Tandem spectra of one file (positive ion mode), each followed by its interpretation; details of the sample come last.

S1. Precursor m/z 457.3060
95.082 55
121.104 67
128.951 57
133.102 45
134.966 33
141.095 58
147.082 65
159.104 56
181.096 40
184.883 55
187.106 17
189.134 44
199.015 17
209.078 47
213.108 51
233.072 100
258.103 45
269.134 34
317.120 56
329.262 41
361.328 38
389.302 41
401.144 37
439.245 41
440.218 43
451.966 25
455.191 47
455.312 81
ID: Ion formula probably C27H41N2O4+. Retention 579 s.

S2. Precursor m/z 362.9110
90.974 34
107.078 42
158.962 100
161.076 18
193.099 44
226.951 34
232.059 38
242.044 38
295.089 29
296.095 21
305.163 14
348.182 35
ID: Reads as inorganic or metal-containing ion. This scan alone may not settle the call. Retention 579 s.

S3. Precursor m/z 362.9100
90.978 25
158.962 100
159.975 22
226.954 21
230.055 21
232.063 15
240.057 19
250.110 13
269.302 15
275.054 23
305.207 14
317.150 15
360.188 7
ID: Reads as inorganic or metal-containing ion. This scan alone may not settle the call. Retention 610 s.

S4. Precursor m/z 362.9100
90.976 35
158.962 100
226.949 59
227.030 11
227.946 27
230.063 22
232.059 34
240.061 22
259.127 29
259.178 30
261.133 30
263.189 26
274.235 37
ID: Reads as inorganic or metal-containing ion. This scan alone may not settle the call. Retention 607 s.

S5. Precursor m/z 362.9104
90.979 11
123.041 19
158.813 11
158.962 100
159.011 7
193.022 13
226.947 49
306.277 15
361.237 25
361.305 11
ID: Reads as inorganic or metal-containing ion. Retention 580 s.

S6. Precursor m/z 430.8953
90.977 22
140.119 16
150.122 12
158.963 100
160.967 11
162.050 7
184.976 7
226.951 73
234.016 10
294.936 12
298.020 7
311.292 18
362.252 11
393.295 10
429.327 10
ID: Reads as inorganic or metal-containing ion. Retention 593 s.

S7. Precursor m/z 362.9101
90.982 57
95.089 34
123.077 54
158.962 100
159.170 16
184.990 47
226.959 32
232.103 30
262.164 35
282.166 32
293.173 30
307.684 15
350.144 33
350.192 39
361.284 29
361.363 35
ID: Reads as inorganic or metal-containing ion. This scan alone may not settle the call. Retention 577 s.

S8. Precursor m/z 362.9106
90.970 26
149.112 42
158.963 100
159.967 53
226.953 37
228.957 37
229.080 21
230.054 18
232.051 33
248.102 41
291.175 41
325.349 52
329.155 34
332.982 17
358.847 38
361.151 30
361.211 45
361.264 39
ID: Reads as inorganic or metal-containing ion. This scan alone may not settle the call. Retention 609 s.

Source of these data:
Sample origin: Acropora yongei
Mass spectrometer: maXis
Preparation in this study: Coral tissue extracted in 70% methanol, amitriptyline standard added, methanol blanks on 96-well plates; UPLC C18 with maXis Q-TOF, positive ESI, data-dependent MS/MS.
Sample: extract: 70% methanol; method: C18 UPLC, positive ESI, maXis Q-TOF; material: coral tissue extract
Dataset: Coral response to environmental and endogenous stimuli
Tags: coral, bleaching, growth, ontogeny
